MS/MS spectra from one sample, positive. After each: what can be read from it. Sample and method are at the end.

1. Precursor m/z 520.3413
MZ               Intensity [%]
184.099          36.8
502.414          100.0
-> Tentative composition C26H51NO7P+. This scan alone may not settle the call. Much of the strong signal is not assigned to this ion. RT 5003 s. Energy setting: 35.

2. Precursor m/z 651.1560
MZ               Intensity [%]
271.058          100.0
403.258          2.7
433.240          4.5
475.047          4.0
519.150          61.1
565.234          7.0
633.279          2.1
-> Tentative formulas, best first: C21H37N2O17P2+ (score 0.51, explains 80%). Top candidate: [M+H]+ of C21H36N2O17P2. RT 4923 s. Energy setting: 35.

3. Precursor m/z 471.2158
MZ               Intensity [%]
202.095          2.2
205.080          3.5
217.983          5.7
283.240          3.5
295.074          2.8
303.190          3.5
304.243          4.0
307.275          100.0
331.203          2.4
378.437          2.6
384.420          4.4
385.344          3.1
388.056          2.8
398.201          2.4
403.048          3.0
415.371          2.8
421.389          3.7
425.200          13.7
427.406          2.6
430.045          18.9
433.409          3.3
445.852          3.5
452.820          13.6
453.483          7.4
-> Tentative formulas, best first: C22H35N2O7S+ (score 0.18, explains 37%). RT 4961 s. Energy setting: 35.

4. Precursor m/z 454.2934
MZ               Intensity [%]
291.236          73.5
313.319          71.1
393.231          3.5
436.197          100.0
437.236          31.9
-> Tentative composition C21H45NO7P+. This scan alone may not settle the call. RT 4992 s. Energy setting: 35.

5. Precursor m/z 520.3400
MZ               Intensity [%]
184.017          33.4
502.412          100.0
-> Tentative composition C26H51NO7P+. This scan alone may not settle the call. Much of the strong signal is not assigned to this ion. RT 4979 s. Energy setting: 35.

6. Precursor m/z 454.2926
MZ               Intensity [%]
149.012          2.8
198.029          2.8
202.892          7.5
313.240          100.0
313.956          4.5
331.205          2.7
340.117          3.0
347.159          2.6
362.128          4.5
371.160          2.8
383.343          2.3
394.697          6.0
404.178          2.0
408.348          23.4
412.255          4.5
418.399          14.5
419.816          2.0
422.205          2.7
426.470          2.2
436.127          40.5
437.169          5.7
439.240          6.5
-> Tentative composition C21H45NO7P+. This scan alone may not settle the call. RT 4893 s. Energy setting: 35.

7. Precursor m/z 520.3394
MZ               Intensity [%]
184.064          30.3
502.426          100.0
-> Tentative composition C26H51NO7P+. Much of the strong signal is not assigned to this ion. RT 4949 s. Energy setting: 35.

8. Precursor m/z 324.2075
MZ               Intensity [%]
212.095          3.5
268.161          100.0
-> Tentative composition C20H26N3O+. This scan alone may not settle the call. Much of the strong signal is not assigned to this ion. RT 4884 s. Energy setting: 35.

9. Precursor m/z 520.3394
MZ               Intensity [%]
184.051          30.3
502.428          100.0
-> Tentative composition C26H51NO7P+. This scan alone may not settle the call. Much of the strong signal is not assigned to this ion. RT 4951 s. Energy setting: 35.

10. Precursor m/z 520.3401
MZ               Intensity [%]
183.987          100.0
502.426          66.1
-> Tentative composition C26H51NO7P+. This scan alone may not settle the call. RT 4873 s. Energy setting: 35.

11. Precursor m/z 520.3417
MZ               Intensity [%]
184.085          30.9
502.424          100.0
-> Tentative composition C26H51NO7P+. This scan alone may not settle the call. Much of the strong signal is not assigned to this ion. RT 5000 s. Energy setting: 35.

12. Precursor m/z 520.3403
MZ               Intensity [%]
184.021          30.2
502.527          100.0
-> Tentative composition C26H51NO7P+. This scan alone may not settle the call. Much of the strong signal is not assigned to this ion. RT 4977 s. Energy setting: 35.

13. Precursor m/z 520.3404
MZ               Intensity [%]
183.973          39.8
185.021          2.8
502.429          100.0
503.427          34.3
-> Tentative composition C26H51NO7P+. This scan alone may not settle the call. Much of the strong signal is not assigned to this ion. RT 4940 s. Energy setting: 35.

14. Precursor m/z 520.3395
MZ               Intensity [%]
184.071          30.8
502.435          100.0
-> Tentative composition C26H51NO7P+. This scan alone may not settle the call. Much of the strong signal is not assigned to this ion. RT 4947 s. Energy setting: 35.

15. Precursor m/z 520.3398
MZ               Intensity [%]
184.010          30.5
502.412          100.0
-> Tentative composition C26H51NO7P+. This scan alone may not settle the call. Much of the strong signal is not assigned to this ion. RT 4974 s. Energy setting: 35.

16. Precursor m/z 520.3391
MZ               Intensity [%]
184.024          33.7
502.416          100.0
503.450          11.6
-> Tentative composition C26H51NO7P+. Much of the strong signal is not assigned to this ion. RT 4965 s. Energy setting: 35.

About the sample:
Listed for the study as a whole: Petroselinum crispum, blank sample
MS platform: LTQ-FT (Thermo Fisher Scientific)
Sample metadata: organism: Petroselinum crispum; tissue: shoot; treatment: cultivation shelf grown; cultivar: Paramount
Project: LC-MS analysis of parsley
